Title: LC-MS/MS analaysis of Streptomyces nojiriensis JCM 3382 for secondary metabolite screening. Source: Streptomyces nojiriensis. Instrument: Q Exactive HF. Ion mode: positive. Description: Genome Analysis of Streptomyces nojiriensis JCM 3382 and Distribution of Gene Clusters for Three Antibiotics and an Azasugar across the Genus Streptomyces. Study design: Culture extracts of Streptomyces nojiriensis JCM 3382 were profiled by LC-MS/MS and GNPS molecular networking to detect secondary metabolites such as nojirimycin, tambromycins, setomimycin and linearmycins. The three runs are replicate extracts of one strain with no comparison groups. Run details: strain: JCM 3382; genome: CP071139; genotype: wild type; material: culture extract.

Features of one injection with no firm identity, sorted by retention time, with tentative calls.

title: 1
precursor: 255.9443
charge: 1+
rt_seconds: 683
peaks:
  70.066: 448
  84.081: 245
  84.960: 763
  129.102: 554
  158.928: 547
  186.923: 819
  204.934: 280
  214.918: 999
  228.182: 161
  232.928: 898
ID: Unknown.

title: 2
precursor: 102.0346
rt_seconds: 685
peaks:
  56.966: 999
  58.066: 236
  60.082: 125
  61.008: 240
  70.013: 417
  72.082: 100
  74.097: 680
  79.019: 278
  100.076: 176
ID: Unassigned.

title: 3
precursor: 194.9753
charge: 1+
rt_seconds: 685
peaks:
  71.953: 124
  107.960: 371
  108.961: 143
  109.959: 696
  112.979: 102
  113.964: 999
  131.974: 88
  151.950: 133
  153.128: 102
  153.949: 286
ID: Reads as inorganic or metal-containing ion. (p = 0.80)

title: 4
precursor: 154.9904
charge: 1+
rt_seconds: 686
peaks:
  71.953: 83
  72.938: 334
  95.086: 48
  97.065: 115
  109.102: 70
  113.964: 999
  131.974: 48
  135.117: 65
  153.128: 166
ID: Likely iron adduct ion: FeC4H7N2O+. (p = 0.95)

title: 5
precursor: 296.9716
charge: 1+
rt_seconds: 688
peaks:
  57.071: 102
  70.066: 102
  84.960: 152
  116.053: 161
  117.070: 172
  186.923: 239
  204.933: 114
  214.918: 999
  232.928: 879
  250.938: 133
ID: Not annotated.

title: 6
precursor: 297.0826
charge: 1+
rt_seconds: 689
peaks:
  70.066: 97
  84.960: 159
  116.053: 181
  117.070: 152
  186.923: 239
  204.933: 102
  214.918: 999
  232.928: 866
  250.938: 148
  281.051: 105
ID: No annotation.

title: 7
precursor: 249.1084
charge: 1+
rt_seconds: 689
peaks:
  70.066: 440  # C4H8N+ (loss of C5H9NO6)
  72.082: 294  # C4H10N+ (loss of C5H7NO6)
  74.061: 512  # C3H8NO+ (loss of C6H9NO5)
  84.045: 531  # C4H6NO+ (loss of C5H11NO5)
  84.081: 565  # C5H10N+ (loss of C4H7NO6)
  102.055: 483  # C4H8NO2+ (loss of C5H9NO4)
  120.066: 999  # C4H10NO3+ (loss of C5H7NO3)
  130.050: 289  # C5H8NO3+ (loss of C4H9NO3)
  224.927: 447
  226.923: 554
ID: [M+H]+ of C9H16N2O6; a weak lead is gamma-glutamylthreonine, CC(O)C(NC(=O)CCC(N)C(=O)O)C(=O)O or something close to it. Class: Carboxylic acids and derivatives. (p = 0.50).
Structure candidates for C9H16N2O6 [M+H]+, most likely first: gamma-glutamylthreonine, CC(O)C(NC(=O)CCC(N)C(=O)O)C(=O)O (13%) | not listed (87%)

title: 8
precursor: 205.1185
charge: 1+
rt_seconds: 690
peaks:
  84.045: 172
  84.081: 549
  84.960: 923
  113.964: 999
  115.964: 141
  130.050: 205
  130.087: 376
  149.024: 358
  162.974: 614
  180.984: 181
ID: C8H17N2O4+; most likely C8H16N2O4 as [M+H]+. No structure assigned. Much of the strong signal is not assigned to this ion.

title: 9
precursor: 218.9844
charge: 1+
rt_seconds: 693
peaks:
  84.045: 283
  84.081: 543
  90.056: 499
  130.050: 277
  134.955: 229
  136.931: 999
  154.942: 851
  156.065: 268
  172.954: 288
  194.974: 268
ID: Not annotated.

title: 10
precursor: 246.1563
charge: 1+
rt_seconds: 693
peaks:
  70.066: 826  # C4H8N+ (loss of C5H12N4O3)
  72.082: 411  # C4H10N+ (loss of C5H10N4O3)
  84.081: 582  # C5H10N+ (loss of C4H10N4O3)
  84.960: 364
  104.107: 999  # C5H14NO+ (loss of C4H6N4O2)
  116.071: 590  # C5H10NO2+ (loss of C4H10N4O)
  129.102: 341  # C6H13N2O+ (loss of C3H7N3O2)
  147.113: 373  # C6H15N2O2+ (loss of C3H5N3O)
  162.974: 471
  246.157: 446  # precursor
ID: Ion formula probably C9H20N5O3+. Class: Carboxylic acids and derivatives. (p = 0.59).
Structure candidates for C9H19N5O3 [M+H]+, most likely first: alanylarginine, CC(N)C(=O)NC(CCCN=C(N)N)C(=O)O (31%) | Arginylalanine, CC(NC(=O)C(N)CCCNC(=N)N)C(=O)O (3%) | not listed (66%)

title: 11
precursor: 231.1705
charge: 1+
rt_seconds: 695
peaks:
  60.082: 131  # C3H10N+ (loss of C8H13NO3)
  84.081: 66  # C5H10N+ (loss of C6H13NO3)
  100.076: 62  # C5H10NO+ (loss of C6H13NO2)
  126.092: 66  # C7H12NO+ (loss of C4H11NO2)
  127.033: 152
  130.086: 89  # C6H12NO2+ (loss of C5H11NO)
  172.097: 60  # C8H14NO3+ (loss of C3H9N)
  186.106: 92
  208.955: 52
  231.170: 999  # precursor
ID: Ion formula probably C11H23N2O3+. This spectrum alone may not be enough to confirm it. (p = 0.81).
Structure candidates, most likely first: 2-acetamido-6-(propylamino)hexanoic acid, CCCNCCCCC(NC(C)=O)C(=O)O as [M+H]+ (7%) | (5-acetamido-5-carboxypentyl)-trimethylazanium, CC(=O)NC(CCCC[N+](C)(C)C)C(=O)O as [M]+ (5%) | not listed (88%)

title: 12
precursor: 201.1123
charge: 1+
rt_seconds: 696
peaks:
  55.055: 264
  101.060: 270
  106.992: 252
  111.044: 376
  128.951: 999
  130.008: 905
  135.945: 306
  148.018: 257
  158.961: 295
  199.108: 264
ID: Precursor loses C6H10O4 to 55.055. Fragments with one fitting formula: 111.044 C6H7O2+, 101.060 C5H9O2+.

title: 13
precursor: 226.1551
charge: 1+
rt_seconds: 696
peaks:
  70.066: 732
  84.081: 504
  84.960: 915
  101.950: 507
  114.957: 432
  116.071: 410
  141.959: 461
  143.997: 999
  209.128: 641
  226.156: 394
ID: Ion formula probably C11H20N3O2+. This scan alone may not settle the call. Much of the strong signal is not assigned to this ion.

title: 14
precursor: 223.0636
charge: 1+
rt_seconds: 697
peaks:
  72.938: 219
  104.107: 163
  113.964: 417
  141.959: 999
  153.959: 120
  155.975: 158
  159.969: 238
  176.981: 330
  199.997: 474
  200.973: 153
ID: No annotation.

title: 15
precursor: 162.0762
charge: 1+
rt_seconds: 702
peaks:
  72.045: 999  # C3H6NO+ (loss of C3H6O3)
  82.014: 832
  84.045: 221  # C4H6NO+ (loss of C2H6O3)
  84.960: 474
  96.045: 166  # C5H6NO+ (loss of CH6O3)
  100.025: 578
  121.958: 633
  128.071: 150
  140.030: 333
  162.077: 231  # precursor
ID: C6H12NO4+; most likely C6H11NO4 as [M+H]+. No structure assigned. (p = 0.73).
Structure candidates, most likely first: Glucosamine, NC1C(O)OC(CO)C(O)C1O as [M+H-H2O]+ (9%) | 6-oxa-8-azabicyclo[3.2.1]octane-2,3,4-triol, OC1C2COC(N2)C(O)C1O as [M+H]+ (7%) | 3-(hydroxymethyl)-2-oxa-7-azabicyclo[4.1.0]heptane-4,5-diol, OCC1OC2NC2C(O)C1O as [M+H]+ (4%) | not listed (80%)

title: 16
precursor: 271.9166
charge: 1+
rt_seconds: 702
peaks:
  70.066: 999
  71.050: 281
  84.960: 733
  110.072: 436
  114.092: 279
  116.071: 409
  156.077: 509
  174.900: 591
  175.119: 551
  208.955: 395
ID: No annotation.

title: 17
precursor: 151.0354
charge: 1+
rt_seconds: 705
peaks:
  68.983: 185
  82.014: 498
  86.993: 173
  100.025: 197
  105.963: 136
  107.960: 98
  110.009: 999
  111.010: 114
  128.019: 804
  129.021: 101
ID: No confident match or formula.

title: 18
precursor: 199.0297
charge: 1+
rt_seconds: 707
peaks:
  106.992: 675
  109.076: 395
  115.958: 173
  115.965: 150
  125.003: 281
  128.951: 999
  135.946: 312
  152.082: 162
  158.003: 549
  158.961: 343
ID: No confident match or formula.

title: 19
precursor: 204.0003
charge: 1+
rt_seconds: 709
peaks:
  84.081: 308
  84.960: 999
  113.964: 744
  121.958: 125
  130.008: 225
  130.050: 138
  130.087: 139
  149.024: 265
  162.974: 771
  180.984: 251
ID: No annotation.

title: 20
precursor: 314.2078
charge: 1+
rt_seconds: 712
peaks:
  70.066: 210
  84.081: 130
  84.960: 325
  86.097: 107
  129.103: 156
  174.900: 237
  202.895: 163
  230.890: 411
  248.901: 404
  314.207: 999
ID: Fragments with one fitting formula: 129.103 C6H13N2O+, 86.097 C5H12N+, 84.081 C5H10N+. Commonly read as 86.097 (leucine or isoleucine immonium), 84.081 (lysine or pipecolate immonium), though other structures fit.

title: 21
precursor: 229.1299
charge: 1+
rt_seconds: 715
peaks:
  60.082: 482  # C3H10N+ (loss of C6H7N3O3)
  70.066: 999  # C4H8N+ (loss of C5H9N3O3)
  84.081: 169  # C5H10N+ (loss of C4H7N3O3)
  100.076: 271  # C5H10NO+ (loss of C4H7N3O2)
  114.067: 562  # C4H8N3O+ (loss of C5H9NO2)
  116.071: 604  # C5H10NO2+ (loss of C4H7N3O)
  127.033: 496
  166.098: 359  # C8H12N3O+ (loss of CH5NO2)
  186.106: 293
  229.132: 508  # precursor
ID: [M+H]+ of C9H16N4O3; best candidate, uncertain: CC1NC(=NCCCC(N)C(=O)O)N=C1O. Class: Carboxylic acids and derivatives. (p = 0.68).
Structure candidates for C9H16N4O3 [M+H]+, most likely first: CC1NC(=NCCCC(N)C(=O)O)N=C1O (68%) | Cc1[nH]c(NC(CCCN)C(=O)O)nc1O (3%) | not listed (29%)

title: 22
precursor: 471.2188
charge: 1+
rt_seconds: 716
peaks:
  57.071: 195  # C4H9+
  70.066: 306  # C4H8N+
  81.034: 325  # C5H5O+
  84.081: 999  # C5H10N+
  116.053: 579
  128.071: 593  # C6H10NO2+
  130.087: 199  # C6H12NO2+
  147.113: 400  # C6H15N2O2+
  172.115: 943
  225.123: 477  # C11H17N2O3+
ID: C18H35N2O12+; most likely C18H34N2O12 as [M+H]+. No structure assigned. (p = 0.87)

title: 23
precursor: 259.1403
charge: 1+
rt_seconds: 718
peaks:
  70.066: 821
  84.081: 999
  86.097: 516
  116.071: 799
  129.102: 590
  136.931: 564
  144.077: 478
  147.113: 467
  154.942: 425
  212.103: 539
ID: Fragments with one fitting formula: 147.113 C6H15N2O2+, 144.077 C5H10N3O2+, 129.102 C6H13N2O+, 116.071 C5H10NO2+, 86.097 C5H12N+, 84.081 C5H10N+. Commonly read as 86.097 (leucine or isoleucine immonium), 84.081 (lysine or pipecolate immonium), though other structures fit.

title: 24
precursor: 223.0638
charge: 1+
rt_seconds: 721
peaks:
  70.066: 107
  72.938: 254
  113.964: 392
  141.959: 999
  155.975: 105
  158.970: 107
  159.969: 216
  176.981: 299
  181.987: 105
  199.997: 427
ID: Not annotated.

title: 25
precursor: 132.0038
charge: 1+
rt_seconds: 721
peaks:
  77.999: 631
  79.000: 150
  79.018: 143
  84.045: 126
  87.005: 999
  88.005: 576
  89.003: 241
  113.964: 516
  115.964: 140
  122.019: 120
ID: Not annotated.

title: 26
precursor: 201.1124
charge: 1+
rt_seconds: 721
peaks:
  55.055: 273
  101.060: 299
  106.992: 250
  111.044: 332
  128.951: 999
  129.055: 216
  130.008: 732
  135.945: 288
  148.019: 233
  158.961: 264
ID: Precursor loses C6H10O4 to 55.055. Fragments with one fitting formula: 129.055 C6H9O3+, 111.044 C6H7O2+, 101.060 C5H9O2+.

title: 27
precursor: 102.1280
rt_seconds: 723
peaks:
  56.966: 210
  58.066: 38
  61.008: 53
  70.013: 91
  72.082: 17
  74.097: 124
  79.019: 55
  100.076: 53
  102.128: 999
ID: Ion formula probably C6H16N+. This spectrum alone may not be enough to confirm it.

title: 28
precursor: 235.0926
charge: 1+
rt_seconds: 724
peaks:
  60.045: 365  # C2H6NO+ (loss of C6H9NO5)
  84.045: 325  # C4H6NO+ (loss of C4H9NO5)
  84.960: 341
  88.040: 166  # C3H6NO2+ (loss of C5H9NO4)
  106.050: 999  # C3H8NO3+ (loss of C5H7NO3)
  130.050: 316  # C5H8NO3+ (loss of C3H7NO3)
  172.060: 160  # C7H10NO4+ (loss of CH5NO2)
  192.940: 210
  193.930: 249
  210.951: 420
ID: [M+H]+ of C8H14N2O6; best candidate, uncertain: NC(CCC(=O)NC(CO)C(=O)O)C(=O)O. Class: Carboxylic acids and derivatives. (p = 0.59).
Structure candidates for C8H14N2O6 [M+H]+, most likely first: NC(CCC(=O)NC(CO)C(=O)O)C(=O)O (59%) | not listed (41%)

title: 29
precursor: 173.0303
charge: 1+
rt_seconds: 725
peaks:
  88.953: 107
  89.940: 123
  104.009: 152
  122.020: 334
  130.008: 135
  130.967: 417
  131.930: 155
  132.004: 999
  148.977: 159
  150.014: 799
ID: Unknown.

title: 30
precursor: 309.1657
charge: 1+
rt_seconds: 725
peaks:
  84.081: 999  # C5H10N+
  86.097: 197  # C5H12N+
  128.071: 488  # C6H10NO2+ (loss of C6H15NO5)
  130.087: 270  # C6H12NO2+ (*CCCCC(N)C(=O)O)
  147.113: 303  # C6H15N2O2+ (*NCCCCC(N)C(=O)O)
  212.128: 192  # C11H18NO3+ (loss of CH7NO4)
  225.124: 236  # C11H17N2O3+ (loss of CH8O4)
  256.118: 246  # C12H18NO5+ (loss of 2 H2O + NH3)
  273.145: 335  # C12H21N2O5+ (loss of 2 H2O)
  274.127: 202
ID: [M+H]+ of C12H24N2O7, probably fructosyl-lysine, NC(CCCCNCC(=O)C(O)C(O)C(O)CO)C(=O)O. Class: Carboxylic acids and derivatives. (p = 0.79).
Structure candidates for C12H24N2O7 [M+H]+, most likely first: fructosyl-lysine, NC(CCCCNCC(=O)C(O)C(O)C(O)CO)C(=O)O (79%) | not listed (21%)
